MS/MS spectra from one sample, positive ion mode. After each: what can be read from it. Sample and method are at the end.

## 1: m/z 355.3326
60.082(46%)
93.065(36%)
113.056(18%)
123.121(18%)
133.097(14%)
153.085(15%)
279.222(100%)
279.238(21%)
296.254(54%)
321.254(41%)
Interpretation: Tentative composition C21H43N2O2+. This scan alone may not settle the call. Much of the strong signal is not assigned to this ion. Retention 6.7 min.

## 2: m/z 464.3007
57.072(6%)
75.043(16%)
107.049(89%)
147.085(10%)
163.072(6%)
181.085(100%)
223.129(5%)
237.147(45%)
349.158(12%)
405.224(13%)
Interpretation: The ion is C26H42NO6+. This scan alone may not settle the call. Retention 6.8 min.

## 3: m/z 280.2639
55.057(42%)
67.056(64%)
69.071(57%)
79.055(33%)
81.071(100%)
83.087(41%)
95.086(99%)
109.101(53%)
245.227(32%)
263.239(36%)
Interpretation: The ion is C18H34NO+. Likely class: Fatty Acyls. (p = 1.00). Retention 6.8 min.
Assigned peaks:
79.055 = C6H7+
81.071 = C6H9+ (C12H25NO lost)
83.087 = C6H11+ (C12H23NO lost)
95.086 = C7H11+ (C11H23NO lost)
109.101 = C8H13+ (C10H21NO lost)
245.227 = C18H29+ (H2O + NH3 lost)
263.239 = C18H31O+ (NH3 lost)

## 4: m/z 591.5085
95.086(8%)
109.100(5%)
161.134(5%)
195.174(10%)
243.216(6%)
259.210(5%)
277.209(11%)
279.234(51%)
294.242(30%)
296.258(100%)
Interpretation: Tentative composition C36H67N2O4+. Another ion of the same compound would help confirm this. (p = 0.83). Retention 6.8 min.
Assigned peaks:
95.086 = C7H11+
195.174 = C13H23O+
279.234 = C18H31O2+
294.242 = C18H32NO2+
296.258 = C18H34NO2+

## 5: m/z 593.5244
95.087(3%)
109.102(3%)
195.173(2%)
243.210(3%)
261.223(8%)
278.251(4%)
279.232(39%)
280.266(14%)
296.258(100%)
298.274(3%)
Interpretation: Formula candidates: C36H69N2O4+ (72% of fragment height). Assuming C36H69N2O4+: fragment formulas: 296.258 C18H34NO2+, 279.232 C18H31O2+, 261.223 C18H29O+. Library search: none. Retention 6.8 min.

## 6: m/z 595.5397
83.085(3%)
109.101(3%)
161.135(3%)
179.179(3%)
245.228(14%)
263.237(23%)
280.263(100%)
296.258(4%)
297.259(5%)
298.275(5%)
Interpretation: Tentative composition C36H71N2O4+. (p = 0.65). Retention 6.8 min.
Assigned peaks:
245.228 = C18H29+
263.237 = C18H31O+
280.263 = C18H34NO+
297.259 = C22H33+
298.275 = C18H36NO2+

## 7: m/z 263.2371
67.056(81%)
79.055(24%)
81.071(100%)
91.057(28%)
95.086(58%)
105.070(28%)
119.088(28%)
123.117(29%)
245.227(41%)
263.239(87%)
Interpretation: The ion is C18H31O+. Likely class: Fatty Acyls. (p = 1.00). Retention 6.8 min.
Assigned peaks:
79.055 = C6H7+ (C12H24O lost)
81.071 = C6H9+ (C12H22O lost)
95.086 = C7H11+ (C11H20O lost)
105.070 = C8H9+ (C10H22O lost)
123.117 = C9H15+ (C9H16O lost)
245.227 = C18H29+ (H2O lost)
263.239 = precursor

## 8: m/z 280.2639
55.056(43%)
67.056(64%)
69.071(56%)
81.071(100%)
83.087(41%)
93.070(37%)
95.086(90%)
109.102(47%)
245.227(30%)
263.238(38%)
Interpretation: The ion is C18H34NO+. Likely class: Fatty Acyls. (p = 1.00). Retention 6.8 min.
Assigned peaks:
81.071 = C6H9+ (C12H25NO lost)
83.087 = C6H11+ (C12H23NO lost)
93.070 = C7H9+ (C11H25NO lost)
95.086 = C7H11+ (C11H23NO lost)
109.102 = C8H13+ (C10H21NO lost)
245.227 = C18H29+ (H2O + NH3 lost)
263.238 = C18H31O+ (NH3 lost)

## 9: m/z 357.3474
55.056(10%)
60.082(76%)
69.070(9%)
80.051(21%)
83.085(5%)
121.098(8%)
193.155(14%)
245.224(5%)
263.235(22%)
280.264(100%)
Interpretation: Tentative composition C21H45N2O2+. Retention 6.8 min.

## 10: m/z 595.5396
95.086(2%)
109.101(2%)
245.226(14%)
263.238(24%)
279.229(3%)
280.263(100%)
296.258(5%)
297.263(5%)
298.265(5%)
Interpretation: Tentative composition C36H71N2O4+. (p = 0.65). Retention 6.8 min.
Assigned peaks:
245.226 = C18H29+
263.238 = C18H31O+
280.263 = C18H34NO+
296.258 = C18H34NO2+

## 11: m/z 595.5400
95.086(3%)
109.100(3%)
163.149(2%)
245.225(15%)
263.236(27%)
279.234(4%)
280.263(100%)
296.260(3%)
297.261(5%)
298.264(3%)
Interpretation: Tentative composition C36H71N2O4+. (p = 0.65). Retention 6.8 min.
Assigned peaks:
245.225 = C18H29+
263.236 = C18H31O+
280.263 = C18H34NO+

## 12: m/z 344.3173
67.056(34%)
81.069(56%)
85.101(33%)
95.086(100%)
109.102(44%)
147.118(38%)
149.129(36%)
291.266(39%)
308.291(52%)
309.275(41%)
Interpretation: Tentative composition C20H42NO3+. This scan alone may not settle the call. Retention 6.9 min.

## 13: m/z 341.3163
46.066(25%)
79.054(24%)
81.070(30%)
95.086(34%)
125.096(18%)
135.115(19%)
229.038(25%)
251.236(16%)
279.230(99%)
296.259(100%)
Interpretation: [M+H]+ of C20H40N2O2; best candidate, uncertain: CC(C)CCC(CC(=O)NCCCN(C)C)C1CCOC(C)(C)C1. Retention 6.9 min.

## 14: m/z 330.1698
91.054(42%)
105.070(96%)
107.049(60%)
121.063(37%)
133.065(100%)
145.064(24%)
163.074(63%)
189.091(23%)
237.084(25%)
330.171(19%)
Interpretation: [M+NH4]+ of C19H20O4; a weak lead is c1cc(OCC2CO2)ccc1Cc1ccc(OCC2CO2)cc1 or something close to it. Likely class: Benzene and substituted derivatives. (p = 0.56). Retention 6.9 min.
Assigned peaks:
91.054 = C7H7+
105.070 = C8H9+
107.049 = C7H7O+
133.065 = C9H9O+ (C10H15NO3 lost)
145.064 = C10H9O+ (C9H15NO3 lost)
189.091 = C12H13O2+ (C7H11NO2 lost)
330.171 = precursor
Possible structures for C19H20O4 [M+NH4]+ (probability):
c1cc(OCC2CO2)ccc1Cc1ccc(OCC2CO2)cc1: 0.30
c1ccc(OCC2CO2)c(Cc2ccccc2OCC2CO2)c1: 0.12
c1ccc(OCC2CO2)c(Cc2ccc(OCC3CO3)cc2)c1: 0.07
none of these: 0.51

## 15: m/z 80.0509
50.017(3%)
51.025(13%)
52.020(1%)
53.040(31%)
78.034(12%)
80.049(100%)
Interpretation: The ion is C5H6N+. Retention 7.0 min.

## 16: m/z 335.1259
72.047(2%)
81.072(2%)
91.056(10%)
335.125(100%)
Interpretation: The ion is C19H20NaO4+. Another ion of the same compound would help confirm this. Retention 7.0 min.

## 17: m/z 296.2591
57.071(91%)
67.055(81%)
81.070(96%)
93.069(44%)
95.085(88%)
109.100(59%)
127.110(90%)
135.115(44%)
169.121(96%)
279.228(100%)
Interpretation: The ion is C18H34NO2+. Retention 7.0 min.

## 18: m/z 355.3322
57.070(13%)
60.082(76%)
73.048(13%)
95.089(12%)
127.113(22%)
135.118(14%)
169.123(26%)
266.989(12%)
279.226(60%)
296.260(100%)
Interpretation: Tentative composition C21H43N2O2+. This scan alone may not settle the call. (p = 0.82). Retention 7.0 min.
Assigned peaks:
57.070 = C4H9+
60.082 = C3H10N+
169.123 = C10H17O2+ (C11H26N2 lost)
296.260 = C18H34NO2+ (C3H9N lost)

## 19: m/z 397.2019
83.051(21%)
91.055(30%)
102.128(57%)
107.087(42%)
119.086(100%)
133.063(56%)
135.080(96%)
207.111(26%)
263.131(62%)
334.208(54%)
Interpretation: The ion is C24H29O5+. This scan alone may not settle the call. Retention 7.0 min.

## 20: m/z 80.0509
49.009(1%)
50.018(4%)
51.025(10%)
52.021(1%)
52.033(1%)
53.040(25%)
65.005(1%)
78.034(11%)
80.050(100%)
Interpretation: The ion is C5H6N+. Retention 7.1 min.

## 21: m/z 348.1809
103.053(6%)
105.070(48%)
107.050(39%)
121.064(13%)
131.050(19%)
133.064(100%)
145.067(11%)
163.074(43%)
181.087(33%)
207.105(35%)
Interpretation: The ion is C19H26NO5+. This scan alone may not settle the call. Retention 7.1 min.

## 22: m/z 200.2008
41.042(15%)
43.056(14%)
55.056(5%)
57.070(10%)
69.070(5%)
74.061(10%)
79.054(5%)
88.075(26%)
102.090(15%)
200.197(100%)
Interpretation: Small ions: 88.075 C4H10NO+, 74.061 C3H8NO+, 69.070 C5H9+, 57.070 C4H9+. Formula: undetermined. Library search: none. Retention 7.1 min.

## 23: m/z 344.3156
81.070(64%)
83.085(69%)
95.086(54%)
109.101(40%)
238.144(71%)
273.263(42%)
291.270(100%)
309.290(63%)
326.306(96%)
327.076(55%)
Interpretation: The ion is C20H42NO3+. Much of the strong signal is not assigned to this ion. Retention 7.1 min.

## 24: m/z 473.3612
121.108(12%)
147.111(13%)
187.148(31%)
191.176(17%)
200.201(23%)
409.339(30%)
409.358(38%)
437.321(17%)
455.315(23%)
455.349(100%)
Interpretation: Tentative composition C30H49O4+. Another ion of the same compound would help confirm this. Retention 7.1 min.

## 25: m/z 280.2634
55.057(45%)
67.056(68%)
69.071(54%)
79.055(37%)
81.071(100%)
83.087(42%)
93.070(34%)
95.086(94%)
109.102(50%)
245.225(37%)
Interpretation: The ion is C18H34NO+. Likely class: Fatty Acyls. (p = 1.00). Retention 7.1 min.
Assigned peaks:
79.055 = C6H7+
81.071 = C6H9+ (C12H25NO lost)
83.087 = C6H11+ (C12H23NO lost)
93.070 = C7H9+ (C11H25NO lost)
95.086 = C7H11+ (C11H23NO lost)
109.102 = C8H13+ (C10H21NO lost)
245.225 = C18H29+ (H2O + NH3 lost)

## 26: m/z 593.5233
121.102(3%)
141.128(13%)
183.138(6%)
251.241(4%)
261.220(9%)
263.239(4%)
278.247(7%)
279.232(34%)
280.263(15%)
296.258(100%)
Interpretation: Formula candidates: C36H69N2O4+ (81% of fragment height). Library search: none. Retention 7.1 min.

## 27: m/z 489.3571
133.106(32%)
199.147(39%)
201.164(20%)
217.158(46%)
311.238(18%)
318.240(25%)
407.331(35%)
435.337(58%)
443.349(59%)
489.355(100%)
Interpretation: The ion is C30H49O5+. Retention 7.2 min.

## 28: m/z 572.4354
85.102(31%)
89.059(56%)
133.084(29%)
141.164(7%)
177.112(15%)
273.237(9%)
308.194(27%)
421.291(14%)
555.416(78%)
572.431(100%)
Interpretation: Small ions: 141.164 C10H21+, 85.102 C6H13+. Formula: undetermined. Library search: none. Retention 7.2 min.

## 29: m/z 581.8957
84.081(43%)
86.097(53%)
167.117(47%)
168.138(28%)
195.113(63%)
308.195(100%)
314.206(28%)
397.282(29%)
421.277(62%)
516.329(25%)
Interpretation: Small ions: 86.097 C5H12N+, 84.081 C5H10N+. Formula: undetermined. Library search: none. Retention 7.2 min.

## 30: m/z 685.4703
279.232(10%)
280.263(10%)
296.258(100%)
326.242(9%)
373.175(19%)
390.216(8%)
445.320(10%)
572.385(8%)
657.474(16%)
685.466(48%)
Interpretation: Tentative composition C35H65N4O9+. This scan alone may not settle the call. (p = 0.52). Retention 7.2 min.
Assigned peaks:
279.232 = C18H31O2+
280.263 = C18H34NO+
296.258 = C18H34NO2+
445.320 = C27H43NO4+•
Possible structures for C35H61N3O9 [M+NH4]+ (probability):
Enniatin I, CCC(C)C1OC(=O)C(C(C)C)N(C)C(=O)C(C(C)C)OC(=O)C(C(C)C)N(C)C(=O)C(C(C)CC)OC(=O)C(C(C)C)N(C)C1=O: 0.06
Enniatin A1, CCC(C)C1C(=O)OC(C(C)C)C(=O)N(C)C(C(C)CC)C(=O)OC(C(C)C)C(=O)N(C)C(C(C)C)C(=O)OC(C(C)C)C(=O)N1C: 0.05
none of these: 0.89

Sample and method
Source given for the study: unidentified soil organisms
Mass spectrometer: TripleTOF 5600
Run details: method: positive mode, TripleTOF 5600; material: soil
Project: Nitrogen deposition soil samples
Tags: untargeted soil metabolomics
